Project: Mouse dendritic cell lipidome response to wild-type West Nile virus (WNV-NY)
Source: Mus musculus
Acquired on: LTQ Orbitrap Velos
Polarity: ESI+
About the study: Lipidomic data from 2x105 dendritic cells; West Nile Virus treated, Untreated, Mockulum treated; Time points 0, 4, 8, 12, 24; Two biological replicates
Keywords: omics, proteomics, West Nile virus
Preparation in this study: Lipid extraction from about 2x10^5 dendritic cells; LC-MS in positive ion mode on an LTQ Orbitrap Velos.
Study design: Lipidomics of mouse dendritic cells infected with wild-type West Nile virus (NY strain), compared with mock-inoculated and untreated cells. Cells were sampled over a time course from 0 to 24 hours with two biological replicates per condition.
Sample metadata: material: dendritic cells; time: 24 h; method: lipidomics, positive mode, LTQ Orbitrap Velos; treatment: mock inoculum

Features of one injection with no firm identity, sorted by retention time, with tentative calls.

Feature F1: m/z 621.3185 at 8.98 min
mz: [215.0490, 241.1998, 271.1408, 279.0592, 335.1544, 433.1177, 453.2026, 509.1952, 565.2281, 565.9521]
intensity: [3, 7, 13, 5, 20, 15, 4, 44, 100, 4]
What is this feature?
Ion formula C33H51O7P2+; adduct and structure open. This scan alone may not settle the call. Much of the strong signal is not assigned to this ion.

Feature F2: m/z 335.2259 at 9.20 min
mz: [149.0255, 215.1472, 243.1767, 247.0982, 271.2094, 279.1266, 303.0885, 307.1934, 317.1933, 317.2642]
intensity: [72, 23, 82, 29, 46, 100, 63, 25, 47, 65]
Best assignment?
Losses from the precursor: CH2O2 + H2O to 271.2094.

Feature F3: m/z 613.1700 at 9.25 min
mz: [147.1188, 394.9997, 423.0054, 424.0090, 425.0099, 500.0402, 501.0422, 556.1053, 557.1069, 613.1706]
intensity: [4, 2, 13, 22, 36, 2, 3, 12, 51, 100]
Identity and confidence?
Losses from the precursor: C4H8 to 557.1069. Small ions: 147.1188 C11H15+.

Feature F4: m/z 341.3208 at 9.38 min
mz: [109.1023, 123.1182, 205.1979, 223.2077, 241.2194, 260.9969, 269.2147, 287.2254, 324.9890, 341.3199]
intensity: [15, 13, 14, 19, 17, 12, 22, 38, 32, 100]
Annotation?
Small ions: 123.1182 C9H15+, 109.1023 C8H13+.

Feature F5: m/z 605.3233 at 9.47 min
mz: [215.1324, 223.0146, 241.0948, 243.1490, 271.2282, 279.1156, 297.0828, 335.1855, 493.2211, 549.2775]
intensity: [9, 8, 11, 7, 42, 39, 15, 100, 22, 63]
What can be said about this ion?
Ion formula C33H51O6P2+; adduct and structure open. This scan alone may not settle the call.

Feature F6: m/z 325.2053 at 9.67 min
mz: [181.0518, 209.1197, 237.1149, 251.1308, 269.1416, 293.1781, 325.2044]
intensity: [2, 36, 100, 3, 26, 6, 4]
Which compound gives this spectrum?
C18H29O5+; most likely C18H28O5 as [M+H]+. No structure assigned.
Fragment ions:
325.2044 precursor
293.1781 C17H25O4+ loss of CH4O
269.1416 C14H21O5+ loss of C4H8
237.1149 C13H17O4+ loss of C5H12O
209.1197 C12H17O3+

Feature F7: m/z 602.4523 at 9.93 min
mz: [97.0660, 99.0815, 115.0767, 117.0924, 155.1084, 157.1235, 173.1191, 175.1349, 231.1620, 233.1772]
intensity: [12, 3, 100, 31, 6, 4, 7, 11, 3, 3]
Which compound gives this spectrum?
C29H64NO11+; most likely C29H60O11 as [M+NH4]+. No structure assigned.
Fragment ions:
175.1349 C9H19O3+
173.1191 C9H17O3+
157.1235 C9H17O2+
155.1084 C9H15O2+
117.0924 C6H13O2+
115.0767 C6H11O2+
97.0660 C6H9O+
Candidates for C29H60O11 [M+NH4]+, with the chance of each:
CC(O)COC(C)COC(C)COC(C)COC(C)COC(C)COC(C)COC(C)COC(C)COCCO (in silico), p=6%
CC(CO)OCC(C)OCC(C)OCC(C)OCC(C)OCC(C)OCC(C)OCC(C)OCC(C)OCCO (in silico), p=5%
CCOCC(O)COC(C)COC(C)COC(C)COC(C)COC(C)COC(C)COC(C)COC(C)CO, p=4%
CC(O)COC(C)COC(C)COC(C)COC(C)COC(C)COC(C)COC(C)COC(C)COC(C)O (in silico), p=3%
something else, p=82%

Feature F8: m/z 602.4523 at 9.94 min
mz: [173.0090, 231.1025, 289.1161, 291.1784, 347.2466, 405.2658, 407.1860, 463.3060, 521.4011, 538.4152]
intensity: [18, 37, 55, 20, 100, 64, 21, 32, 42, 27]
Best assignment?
Tentative composition C29H64NO11+. This scan alone may not settle the call.

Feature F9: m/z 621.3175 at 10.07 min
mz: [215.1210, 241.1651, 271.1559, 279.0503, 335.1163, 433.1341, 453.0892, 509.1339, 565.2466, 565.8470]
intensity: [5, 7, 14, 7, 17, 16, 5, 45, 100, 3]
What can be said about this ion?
Ion formula C33H51O7P2+; adduct and structure open. This scan alone may not settle the call.

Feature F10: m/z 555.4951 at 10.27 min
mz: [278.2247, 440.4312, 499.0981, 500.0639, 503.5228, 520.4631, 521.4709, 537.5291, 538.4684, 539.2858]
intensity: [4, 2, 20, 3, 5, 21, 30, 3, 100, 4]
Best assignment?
Losses from the precursor: NH3 to 538.4684. Ranked ion formulas (unconfirmed): C36H63N2O2+ 0.45.

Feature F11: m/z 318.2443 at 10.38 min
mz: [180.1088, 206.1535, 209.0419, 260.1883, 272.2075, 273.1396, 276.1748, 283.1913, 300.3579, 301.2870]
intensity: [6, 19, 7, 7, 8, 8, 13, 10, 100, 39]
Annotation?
Tentative composition C18H33NNaO2+. This ion alone may not settle the call.

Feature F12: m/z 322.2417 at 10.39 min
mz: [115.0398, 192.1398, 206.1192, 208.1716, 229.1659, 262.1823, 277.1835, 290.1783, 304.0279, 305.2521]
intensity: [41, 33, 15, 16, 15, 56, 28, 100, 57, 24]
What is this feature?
Tentative composition C19H32NO3+. This scan alone may not settle the call.

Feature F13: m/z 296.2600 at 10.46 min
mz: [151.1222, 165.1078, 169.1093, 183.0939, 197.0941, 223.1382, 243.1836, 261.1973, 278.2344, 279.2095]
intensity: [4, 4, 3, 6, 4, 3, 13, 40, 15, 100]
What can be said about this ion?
Ion formula C18H34NO2+; adduct and structure open. This scan alone may not settle the call. Much of the strong signal is not assigned to this ion.

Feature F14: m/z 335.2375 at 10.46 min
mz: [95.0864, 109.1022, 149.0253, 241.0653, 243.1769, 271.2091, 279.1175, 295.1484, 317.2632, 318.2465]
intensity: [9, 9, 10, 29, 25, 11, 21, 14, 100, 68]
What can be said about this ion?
Small ions: 109.1022 C8H13+, 95.0864 C7H11+.

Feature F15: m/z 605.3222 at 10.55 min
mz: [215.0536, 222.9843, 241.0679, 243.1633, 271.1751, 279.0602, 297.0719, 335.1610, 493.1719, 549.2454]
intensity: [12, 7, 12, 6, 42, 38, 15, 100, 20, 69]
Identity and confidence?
[M+H]+ of C33H50O6P2, probably Bis (2,4-di-tert-butylphenyl) pentaerythritol diphosphite, CC(C)(C)c1ccc(OP2OCC3(CO2)COP(Oc2ccc(C(C)(C)C)cc2C(C)(C)C)OC3)c(C(C)(C)C)c1. This scan alone may not settle the call.
Fragment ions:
297.0719 C17H14O3P+
Candidates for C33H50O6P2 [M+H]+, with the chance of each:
Bis (2,4-di-tert-butylphenyl) pentaerythritol diphosphite, CC(C)(C)c1ccc(OP2OCC3(CO2)COP(Oc2ccc(C(C)(C)C)cc2C(C)(C)C)OC3)c(C(C)(C)C)c1, p=73%
something else, p=27%

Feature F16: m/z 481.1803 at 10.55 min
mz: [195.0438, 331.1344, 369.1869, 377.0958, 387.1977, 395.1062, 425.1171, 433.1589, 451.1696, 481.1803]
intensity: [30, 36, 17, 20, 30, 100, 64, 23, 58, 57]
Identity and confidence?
Losses from the precursor: CH2O to 451.1696, C4H8 to 425.1171. Ranked ion formulas (unconfirmed): C20H35O9P2+ 0.09.

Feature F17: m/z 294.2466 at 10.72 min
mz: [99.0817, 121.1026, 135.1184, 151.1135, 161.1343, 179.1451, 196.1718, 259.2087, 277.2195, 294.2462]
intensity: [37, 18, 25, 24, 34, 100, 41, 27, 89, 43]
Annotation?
A weak lead: FA 18:3;O amide, C18H31NO2, [M+H]+.
Fragment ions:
294.2462 precursor
277.2195 C18H29O2+ loss of NH3
259.2087 C18H27O+ loss of H2O + NH3
196.1718 C12H22NO+ loss of C6H10O
179.1451 C12H19O+
161.1343 C12H17+
151.1135 C10H15O+
135.1184 C10H15+
121.1026 C9H13+
99.0817 C6H11O+

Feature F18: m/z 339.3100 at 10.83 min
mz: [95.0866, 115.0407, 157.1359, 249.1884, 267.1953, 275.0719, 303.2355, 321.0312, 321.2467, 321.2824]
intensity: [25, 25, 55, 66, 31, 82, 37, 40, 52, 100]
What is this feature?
Small ions: 115.0407 C5H7O3+, 95.0866 C7H11+.

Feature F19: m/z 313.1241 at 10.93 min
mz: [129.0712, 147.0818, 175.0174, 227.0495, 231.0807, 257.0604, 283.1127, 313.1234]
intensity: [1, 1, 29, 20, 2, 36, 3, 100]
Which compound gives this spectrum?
Ranked ion formulas (unconfirmed): C15H22O5P+ 0.10.

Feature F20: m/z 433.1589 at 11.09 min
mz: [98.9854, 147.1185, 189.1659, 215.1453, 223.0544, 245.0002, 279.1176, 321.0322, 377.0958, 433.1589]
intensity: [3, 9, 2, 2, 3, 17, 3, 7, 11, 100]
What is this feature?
Losses from the precursor: C4H8 to 377.0958. Small ions: 147.1185 C11H15+. Ranked ion formulas (unconfirmed): C19H31O7P2+ 0.09.

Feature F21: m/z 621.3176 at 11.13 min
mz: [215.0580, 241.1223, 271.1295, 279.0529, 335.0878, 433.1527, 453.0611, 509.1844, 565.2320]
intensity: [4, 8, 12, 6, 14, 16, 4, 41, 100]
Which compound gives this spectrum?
Ion formula C33H51O7P2+; adduct and structure open. This scan alone may not settle the call.

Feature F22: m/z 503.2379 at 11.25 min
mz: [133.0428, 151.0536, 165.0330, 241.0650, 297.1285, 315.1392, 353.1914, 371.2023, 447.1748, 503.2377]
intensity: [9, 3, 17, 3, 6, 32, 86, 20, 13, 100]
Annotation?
Losses from the precursor: C4H8 to 447.1748. Ranked ion formulas (unconfirmed): C24H41O7P2+ 0.38.

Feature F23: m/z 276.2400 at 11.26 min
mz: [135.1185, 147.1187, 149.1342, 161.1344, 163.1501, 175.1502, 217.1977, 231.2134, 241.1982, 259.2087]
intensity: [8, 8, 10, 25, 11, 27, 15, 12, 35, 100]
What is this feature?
Not annotated.

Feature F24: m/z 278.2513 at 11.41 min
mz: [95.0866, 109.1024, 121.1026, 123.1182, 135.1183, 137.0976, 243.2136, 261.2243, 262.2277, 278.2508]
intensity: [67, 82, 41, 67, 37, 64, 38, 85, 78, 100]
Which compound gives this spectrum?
Tentative composition C18H32NO+.
Fragment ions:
278.2508 precursor
261.2243 C18H29O+ loss of NH3
243.2136 C18H27+ loss of H2O + NH3
137.0976 C9H13O+
135.1183 C10H15+
123.1182 C9H15+
121.1026 C9H13+
109.1024 C8H13+
95.0866 C7H11+

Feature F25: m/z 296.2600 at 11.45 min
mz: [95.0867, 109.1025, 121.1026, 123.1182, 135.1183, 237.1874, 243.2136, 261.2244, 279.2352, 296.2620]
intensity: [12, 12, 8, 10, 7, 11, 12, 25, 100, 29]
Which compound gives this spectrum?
Probably FA 18:3, C18H30O2, as [M+NH4]+.
Fragment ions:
296.2620 precursor
279.2352 C18H31O2+ loss of NH3
261.2244 C18H29O+ loss of H2O + NH3
243.2136 C18H27+ loss of 2 H2O + NH3
237.1874 C15H25O2+ loss of C3H9N
135.1183 C10H15+
123.1182 C9H15+
121.1026 C9H13+
109.1025 C8H13+
95.0867 C7H11+

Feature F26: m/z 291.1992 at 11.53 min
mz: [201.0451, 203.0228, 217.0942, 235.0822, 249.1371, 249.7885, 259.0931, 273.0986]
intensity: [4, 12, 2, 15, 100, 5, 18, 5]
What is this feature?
Ion formula C18H27O3+; adduct and structure open. This scan alone may not settle the call. Much of the strong signal is not assigned to this ion.

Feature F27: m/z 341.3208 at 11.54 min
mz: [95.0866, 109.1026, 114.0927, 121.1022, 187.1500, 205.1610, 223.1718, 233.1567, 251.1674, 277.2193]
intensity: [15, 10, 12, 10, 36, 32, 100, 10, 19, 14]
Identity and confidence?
Small ions: 121.1022 C9H13+, 114.0927 C6H12NO+, 109.1026 C8H13+, 95.0866 C7H11+.

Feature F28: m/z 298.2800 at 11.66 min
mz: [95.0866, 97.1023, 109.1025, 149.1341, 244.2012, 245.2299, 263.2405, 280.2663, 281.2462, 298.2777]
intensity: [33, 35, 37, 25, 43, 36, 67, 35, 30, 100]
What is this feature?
Small ions: 97.1023 C7H13+, 95.0866 C7H11+.

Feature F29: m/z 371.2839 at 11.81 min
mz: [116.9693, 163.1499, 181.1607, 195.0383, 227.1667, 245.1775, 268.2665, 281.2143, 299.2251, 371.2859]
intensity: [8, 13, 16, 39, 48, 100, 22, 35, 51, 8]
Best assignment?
Ranked ion formulas (unconfirmed): C21H39O5+ 0.50. The first would be C21H38O5 as [M+H]+. Assuming C21H39O5+: main product ions: 299.2251 C17H31O4+, 281.2143 C17H29O3+, 245.1775 C13H25O4+, 227.1667 C13H23O3+, 181.1607 C12H21O+, 163.1499 C12H19+.

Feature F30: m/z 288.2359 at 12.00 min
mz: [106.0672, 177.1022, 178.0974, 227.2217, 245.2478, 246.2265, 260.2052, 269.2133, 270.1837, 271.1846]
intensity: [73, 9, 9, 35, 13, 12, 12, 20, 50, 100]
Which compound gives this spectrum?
Losses from the precursor: C2H4 to 260.2052, C2H2O to 246.2265. Small ions: 106.0672 C7H8N+.
